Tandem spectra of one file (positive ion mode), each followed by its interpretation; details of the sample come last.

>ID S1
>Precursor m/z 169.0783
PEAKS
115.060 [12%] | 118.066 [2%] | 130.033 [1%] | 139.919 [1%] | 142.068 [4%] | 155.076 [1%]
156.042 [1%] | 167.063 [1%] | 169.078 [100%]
Losses from the precursor: HCN to 142.068. Formula: undetermined. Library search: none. It comes off at 155 s.

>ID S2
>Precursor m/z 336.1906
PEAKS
103.059 [10%] | 104.054 [7%] | 110.060 [8%] (C6H8NO+) | 110.076 [17%] | 120.083 [100%] (C8H10N+) | 121.085 [17%]
143.122 [46%] | 156.079 [9%] | 166.087 [25%] (C9H12NO2+) | 167.091 [7%] | 221.167 [7%] (C13H21N2O+) | 225.095 [21%]
231.086 [8%] | 251.111 [7%]
Ion C17H26N3O4+, likely [M+H]+ of C17H25N3O4; structure open. It comes off at 164 s.
Possible structures for C17H25N3O4 [M+H]+ (probability): Gly-Leu-Phe, CC(C)CC(NC(=O)CN)C(=O)NC(Cc1ccccc1)C(=O)O (21%) | Val-Ala-Phe, CC(NC(=O)C(N)C(C)C)C(=O)NC(Cc1ccccc1)C(=O)O (19%) | Leu-Gly-Phe, CC(C)CC(N)C(=O)NCC(=O)NC(Cc1ccccc1)C(=O)O (5%) | Gly-Ile-Phe, CCC(C)C(NC(=O)CN)C(=O)NC(Cc1ccccc1)C(=O)O (4%) | Ala-Val-Phe, CC(N)C(=O)NC(C(=O)NC(Cc1ccccc1)C(=O)O)C(C)C (4%) | none of these (47%)

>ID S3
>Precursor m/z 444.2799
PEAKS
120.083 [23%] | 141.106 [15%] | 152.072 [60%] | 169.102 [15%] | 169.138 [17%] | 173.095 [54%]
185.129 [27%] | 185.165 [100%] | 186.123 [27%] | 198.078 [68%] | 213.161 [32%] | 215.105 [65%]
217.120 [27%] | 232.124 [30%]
By mass alone: 169.102 C13H13+, 152.072 C8H10NO2+. Formula: undetermined. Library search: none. It comes off at 163 s.

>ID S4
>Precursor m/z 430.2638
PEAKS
118.087 [10%] | 127.088 [18%] | 169.101 [48%] | 173.095 [17%] | 186.126 [100%] | 187.129 [11%]
197.095 [53%] | 197.130 [14%] | 201.086 [10%] | 203.104 [20%] | 214.120 [93%] | 215.128 [22%] (C11H19O4+)
268.163 [15%] | 297.142 [10%]
Tentative composition C18H40NO10+. This spectrum alone may not be enough to confirm it. It comes off at 149 s.

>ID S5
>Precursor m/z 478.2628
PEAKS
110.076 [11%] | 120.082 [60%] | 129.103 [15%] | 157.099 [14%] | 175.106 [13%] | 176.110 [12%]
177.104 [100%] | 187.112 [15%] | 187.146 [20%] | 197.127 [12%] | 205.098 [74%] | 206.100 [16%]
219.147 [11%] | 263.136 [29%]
Tentative composition C26H40NO5S+. A better scan would help confirm this. Some main peaks are unassigned, so the spectrum may be mixed. It comes off at 186 s.

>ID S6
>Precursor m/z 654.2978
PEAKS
126.024 [24%] (C2H8NO3S+) | 159.122 [14%] (C9H19S+) | 213.161 [22%] | 236.055 [32%] | 253.193 [44%] | 264.088 [20%]
321.258 [33%] (C24H33+) | 377.285 [20%] (C27H37O+) | 395.308 [16%] | 502.293 [70%] | 503.307 [16%] (C26H47O7S+) | 520.308 [100%]
521.303 [43%] | 651.372 [15%]
Ion C29H52NO11S2+, likely [M+H]+ of C29H51NO11S2; structure open. It comes off at 241 s.
Possible structures for C29H51NO11S2 [M+H]+ (probability): CC(CCC(O)C(C)C(=O)NCCS(=O)(=O)O)C1CCC2C3C(O)CC4CC(OS(=O)(=O)O)CCC4(C)C3CC(O)C12C (in silico) (9%) | CC(CCC(OS(=O)(=O)O)C(C)C(=O)NCCS(=O)(=O)O)C1CCC2C3C(O)CC4CC(O)CCC4(C)C3CC(O)C12C (in silico) (7%) | CC(CCC(O)C(C)C(=O)NCCS(=O)(=O)O)C1CCC2C3C(OS(=O)(=O)O)CC4CC(O)CCC4(C)C3CC(O)C12C (in silico) (4%) | none of these (80%)

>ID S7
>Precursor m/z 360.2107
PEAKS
132.104 [4%] | 141.104 [18%] (C7H13N2O+) | 142.088 [4%] (C7H12NO2+) | 155.118 [4%] | 156.104 [28%] (C8H14NO2+) | 157.108 [4%]
166.091 [4%] | 183.115 [9%] (C9H15N2O2+) | 184.097 [8%] (C9H14NO3+) | 201.123 [100%] (C9H17N2O3+) | 202.126 [10%] | 212.090 [3%]
[M+H]+ of C16H29N3O6; a weak lead is Asp-Leu-Ile, CCC(C)C(NC(=O)C(CC(C)C)NC(=O)C(N)CC(=O)O)C(=O)O or something close to it. Class: Polypeptides. It comes off at 173 s.
Possible structures for C16H29N3O6 [M+H]+ (probability): Asp-Ile-Ile, CCC(C)C(NC(=O)C(NC(=O)C(N)CC(=O)O)C(C)CC)C(=O)O (11%) | Asp-Leu-Ile, CCC(C)C(NC(=O)C(CC(C)C)NC(=O)C(N)CC(=O)O)C(=O)O (8%) | Asp-Leu-Leu, CC(C)CC(NC(=O)C(CC(C)C)NC(=O)C(N)CC(=O)O)C(=O)O (7%) | Asp-Ile-Leu, CCC(C)C(NC(=O)C(N)CC(=O)O)C(=O)NC(CC(C)C)C(=O)O (7%) | none of these (67%)

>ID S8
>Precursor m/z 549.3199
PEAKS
126.022 [28%] | 196.028 [46%] (C5H10NO5S+) | 227.144 [20%] (C16H19O+) | 253.194 [87%] (C14H25N2O2+) | 255.210 [100%] (C14H27N2O2+) | 256.213 [23%]
271.206 [34%] (C19H27O+) | 283.239 [30%] (C16H31N2O2+) | 293.219 [26%] (C18H31NS+•) | 307.252 [16%] (C19H33NO2+•) | 335.231 [38%] | 460.253 [41%] (C26H38NO4S+)
461.248 [24%] (C25H37N2O4S+) | 478.262 [33%]
Tentative composition C26H49N2O8S+. Class: Steroids and steroid derivatives. A better scan would help confirm this. It comes off at 242 s.

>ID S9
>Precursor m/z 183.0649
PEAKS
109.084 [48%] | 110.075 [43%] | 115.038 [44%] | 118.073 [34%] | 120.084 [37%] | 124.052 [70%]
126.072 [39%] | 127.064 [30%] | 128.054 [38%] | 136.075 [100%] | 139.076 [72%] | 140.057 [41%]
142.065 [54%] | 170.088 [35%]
Ion C9H11O4+, likely [M+H]+ of C9H10O4; structure open. It comes off at 169 s.

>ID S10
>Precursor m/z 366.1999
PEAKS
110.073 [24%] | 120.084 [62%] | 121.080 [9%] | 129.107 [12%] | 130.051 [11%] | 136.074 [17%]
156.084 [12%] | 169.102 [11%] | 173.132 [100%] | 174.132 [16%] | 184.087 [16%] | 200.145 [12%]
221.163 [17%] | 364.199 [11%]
Tentative composition C18H28N3O5+. It comes off at 190 s.

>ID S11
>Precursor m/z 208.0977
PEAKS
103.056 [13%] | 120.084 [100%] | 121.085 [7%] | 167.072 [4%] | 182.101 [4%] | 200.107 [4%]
Tentative composition C11H14NO3+. A better scan would help confirm this. Some main peaks are unassigned, so the spectrum may be mixed. It comes off at 170 s.

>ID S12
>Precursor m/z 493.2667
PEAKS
110.076 [36%] | 120.082 [100%] (C8H10N+) | 156.078 [11%] (C6H10N3O2+) | 187.113 [26%] (C13H15O+) | 199.183 [12%] | 200.152 [11%]
201.123 [43%] (C9H17N2O3+) | 215.110 [29%] | 215.142 [15%] (C10H19N2O3+) | 225.107 [12%] | 235.109 [46%] (C12H15N2O3+) | 263.097 [13%] (C17H13NO2+•)
279.156 [12%] (C11H23N2O6+) | 491.285 [11%]
Ion C24H37N4O7+, likely [M+H]+ of C24H36N4O7; structure open. A better scan would help confirm this. It comes off at 204 s.

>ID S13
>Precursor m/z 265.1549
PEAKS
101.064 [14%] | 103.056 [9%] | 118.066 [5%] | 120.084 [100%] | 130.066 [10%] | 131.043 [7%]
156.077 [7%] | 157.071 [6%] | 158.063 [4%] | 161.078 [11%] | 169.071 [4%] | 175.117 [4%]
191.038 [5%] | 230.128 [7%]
Tentative composition C14H21N2O3+. A better scan would help confirm this. Some main peaks are unassigned, so the spectrum may be mixed. It comes off at 139 s.

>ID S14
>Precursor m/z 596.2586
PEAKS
126.025 [22%] | 148.007 [63%] (C4H6NO3S+) | 199.147 [17%] | 208.065 [19%] (C7H14NO4S+) | 213.167 [22%] (C13H25S+) | 227.146 [33%] (C16H19O+)
227.178 [15%] | 319.238 [26%] | 337.251 [87%] | 338.252 [16%] | 462.266 [100%] | 463.267 [28%]
464.269 [15%] | 542.278 [24%]
[M+H]+ of C26H45NO10S2; a weak lead is 3-Sulfocholyltaurine, CC(CCC(=O)NCCS(=O)(=O)O)C1CCC2C3C(O)CC4CC(OS(=O)(=O)O)CCC4(C)C3CC(O)C12C or something close to it. It comes off at 235 s.
Possible structures for C26H45NO10S2 [M+H]+ (probability): 3-Sulfocholyltaurine, CC(CCC(=O)NCCS(=O)(=O)O)C1CCC2C3C(O)CC4CC(OS(=O)(=O)O)CCC4(C)C3CC(O)C12C (40%) | CC(CCC(=O)NCCS(=O)(=O)O)C1CCC2C3C(OS(=O)(=O)O)CC4CC(O)CCC4(C)C3CC(O)C12C (13%) | CC(CCC(=O)NCCS(=O)(=O)O)C1CCC2C3C(OS(=O)(=O)O)C(O)C4CC(O)CCC4(C)C3CCC12C (6%) | none of these (41%)

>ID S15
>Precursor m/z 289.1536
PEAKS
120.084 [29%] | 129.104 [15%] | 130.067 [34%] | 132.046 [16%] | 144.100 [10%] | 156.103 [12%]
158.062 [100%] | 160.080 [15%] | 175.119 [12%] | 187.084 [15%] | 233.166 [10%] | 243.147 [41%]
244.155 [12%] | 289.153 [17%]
Tentative composition C16H21N2O3+. A better scan would help confirm this. It comes off at 190 s.

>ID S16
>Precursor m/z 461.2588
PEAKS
102.058 [24%] | 132.104 [27%] | 150.061 [15%] | 173.129 [35%] (C8H17N2O2+) | 183.113 [26%] (C9H15N2O2+) | 185.168 [22%]
189.088 [100%] (C7H13N2O4+) | 197.130 [54%] (C10H17N2O2+) | 199.073 [28%] (C8H11N2O4+) | 201.123 [22%] (C9H17N2O3+) | 217.084 [85%] (C8H13N2O5+) | 243.133 [54%]
251.108 [17%] (C17H15O2+) | 312.151 [17%]
Tentative composition C20H37N4O8+. It comes off at 161 s.

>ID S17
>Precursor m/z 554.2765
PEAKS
129.107 [12%] | 148.005 [100%] | 230.041 [21%] | 251.179 [12%] | 253.194 [17%] | 393.253 [13%]
411.250 [26%] | 429.263 [19%] (C24H38NaO5+) | 482.230 [24%] (C23H39NaO7S+•) | 500.242 [33%] | 501.254 [13%] | 518.256 [38%]
536.263 [16%] | 554.272 [12%] (precursor)
Tentative composition C26H45NNaO8S+. It comes off at 242 s.
Possible structures for C26H45NO8S [M+Na]+ (probability): CC(CC(O)C(=O)NCCS(=O)(=O)O)C1CCC2C3C(O)CC4CC(O)CCC4(C)C3CC(O)C12C (6%) | CC(CCC(=O)NCCS(=O)(=O)O)C1CCC2C3C(O)C(O)C4CC(O)CCC4(C)C3CC(O)C12C (in silico) (4%) | none of these (90%)

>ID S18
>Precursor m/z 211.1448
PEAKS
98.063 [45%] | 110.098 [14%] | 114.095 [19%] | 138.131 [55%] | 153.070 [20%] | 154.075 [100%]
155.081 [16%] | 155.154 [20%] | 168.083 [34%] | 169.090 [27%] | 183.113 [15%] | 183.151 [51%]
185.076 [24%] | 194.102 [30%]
[M+H]+ of C11H18N2O2; a weak lead is Cyclo(proline-leucine), CC(C)CC1NC(=O)C2CCCN2C1=O or something close to it. It comes off at 164 s.

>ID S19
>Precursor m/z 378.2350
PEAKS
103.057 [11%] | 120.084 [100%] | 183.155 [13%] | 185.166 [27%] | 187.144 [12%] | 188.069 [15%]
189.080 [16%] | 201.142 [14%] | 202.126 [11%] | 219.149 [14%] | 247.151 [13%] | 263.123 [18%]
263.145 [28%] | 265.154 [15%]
Tentative composition C20H32N3O4+. A better scan would help confirm this. Some main peaks are unassigned, so the spectrum may be mixed. It comes off at 195 s.

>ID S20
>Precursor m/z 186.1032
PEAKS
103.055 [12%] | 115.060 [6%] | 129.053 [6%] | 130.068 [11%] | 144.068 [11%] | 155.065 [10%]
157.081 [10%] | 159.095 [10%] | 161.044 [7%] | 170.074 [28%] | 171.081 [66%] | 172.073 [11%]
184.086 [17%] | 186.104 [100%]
Tentative composition C11H12N3+. This spectrum alone may not be enough to confirm it. It comes off at 223 s.

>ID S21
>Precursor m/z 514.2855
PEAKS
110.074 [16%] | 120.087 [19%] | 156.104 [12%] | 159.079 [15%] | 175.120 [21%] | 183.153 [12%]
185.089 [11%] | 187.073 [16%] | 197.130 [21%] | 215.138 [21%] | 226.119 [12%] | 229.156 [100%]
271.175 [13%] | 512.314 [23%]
Formula: undetermined. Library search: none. It comes off at 179 s.

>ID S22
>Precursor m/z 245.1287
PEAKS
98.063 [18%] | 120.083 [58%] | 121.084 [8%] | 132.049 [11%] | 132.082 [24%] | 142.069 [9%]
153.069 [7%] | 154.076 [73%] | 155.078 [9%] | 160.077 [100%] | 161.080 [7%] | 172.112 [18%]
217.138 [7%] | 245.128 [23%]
The ion is C14H17N2O2+. A better scan would help confirm this. It comes off at 184 s.

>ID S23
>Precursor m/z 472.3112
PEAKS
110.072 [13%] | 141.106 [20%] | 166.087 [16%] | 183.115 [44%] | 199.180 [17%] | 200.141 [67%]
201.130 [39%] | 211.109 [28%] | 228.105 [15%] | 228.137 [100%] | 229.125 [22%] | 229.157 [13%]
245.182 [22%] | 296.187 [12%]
Formula: undetermined. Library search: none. It comes off at 206 s.

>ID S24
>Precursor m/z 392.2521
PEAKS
102.062 [12%] | 120.081 [65%] (C8H10N+) | 149.026 [22%] | 159.087 [14%] | 166.086 [21%] | 167.090 [15%]
175.119 [12%] | 199.180 [100%] (C11H23N2O+) | 200.143 [9%] (C14H18N+) | 202.102 [14%] | 227.181 [9%] (C17H23+) | 248.099 [19%]
260.169 [9%] | 279.169 [13%]
Tentative composition C21H34N3O4+. It comes off at 209 s.
Possible structures for C21H33N3O4 [M+H]+ (probability): Leu-Leu-Phe, CC(C)CC(N)C(=O)NC(CC(C)C)C(=O)NC(Cc1ccccc1)C(=O)O (23%) | Ile-Leu-Phe, CCC(C)C(N)C(=O)NC(CC(C)C)C(=O)NC(Cc1ccccc1)C(=O)O (10%) | Leu-Phe-Leu, CC(C)CC(N)C(=O)NC(Cc1ccccc1)C(=O)NC(CC(C)C)C(=O)O (5%) | none of these (62%)

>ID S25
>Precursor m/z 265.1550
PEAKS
100.080 [37%] | 103.058 [37%] | 104.062 [10%] | 107.051 [35%] | 120.082 [100%] (C8H10N+) | 131.051 [37%] (C9H7O+)
146.061 [25%] (C9H8NO+) | 149.061 [23%] (C9H9O2+) | 166.090 [21%] | 167.083 [9%] (C8H11N2O2+) | 184.114 [13%] (C13H14N+) | 202.124 [99%] (C13H16NO+)
203.124 [20%] | 248.127 [66%]
[M+H]+ of C14H20N2O3; a weak lead is Phenylalanylvaline, CC(C)C(NC(=O)C(N)Cc1ccccc1)C(=O)O or something close to it. Class: Carboxylic acids and derivatives. A better scan would help confirm this. It comes off at 107 s.
Possible structures for C14H20N2O3 [M+H]+ (probability): Phenylalanylvaline, CC(C)C(NC(=O)C(N)Cc1ccccc1)C(=O)O (55%) | none of these (45%)

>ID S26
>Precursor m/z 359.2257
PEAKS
120.082 [10%] (C8H10N+) | 138.094 [9%] | 141.103 [30%] (C7H13N2O+) | 155.119 [28%] (C8H15N2O+) | 156.082 [9%] (C11H10N+) | 156.104 [21%]
166.087 [12%] (C9H12NO2+) | 183.116 [19%] | 184.100 [11%] (C12H12N2+•) | 187.110 [9%] | 200.140 [27%] (C9H18N3O2+) | 201.126 [100%] (C9H17N2O3+)
212.090 [10%] | 229.118 [14%] (C10H17N2O4+)
Ion C16H31N4O5+, likely [M+H]+ of C16H30N4O5; structure open. It comes off at 170 s.

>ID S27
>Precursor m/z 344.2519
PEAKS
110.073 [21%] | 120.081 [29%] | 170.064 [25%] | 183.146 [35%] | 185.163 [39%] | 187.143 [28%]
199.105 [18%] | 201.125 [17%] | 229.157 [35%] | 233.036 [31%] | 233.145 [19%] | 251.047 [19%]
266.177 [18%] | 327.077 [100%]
Tentative composition C17H34N3O4+. A better scan would help confirm this. Some main peaks are unassigned, so the spectrum may be mixed. It comes off at 180 s.

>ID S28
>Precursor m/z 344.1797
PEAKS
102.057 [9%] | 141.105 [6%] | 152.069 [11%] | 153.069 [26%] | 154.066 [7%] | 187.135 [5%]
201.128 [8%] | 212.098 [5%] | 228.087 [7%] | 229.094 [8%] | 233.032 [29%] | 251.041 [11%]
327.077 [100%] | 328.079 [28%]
Tentative composition C15H26N3O6+. A better scan would help confirm this. Some main peaks are unassigned, so the spectrum may be mixed. It comes off at 115 s.

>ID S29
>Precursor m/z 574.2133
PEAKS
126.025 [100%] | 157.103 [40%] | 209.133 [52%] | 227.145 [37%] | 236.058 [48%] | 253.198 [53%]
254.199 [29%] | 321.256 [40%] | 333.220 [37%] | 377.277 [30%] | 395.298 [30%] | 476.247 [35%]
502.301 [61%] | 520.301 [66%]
By mass alone: 157.103 C12H13+. Formula: undetermined. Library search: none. It comes off at 234 s.

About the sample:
Source given for the study: animalia
MS platform: maXis
Preparation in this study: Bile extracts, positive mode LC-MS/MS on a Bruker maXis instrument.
Material: bile
Method: positive mode LC-MS/MS, maXis
Title: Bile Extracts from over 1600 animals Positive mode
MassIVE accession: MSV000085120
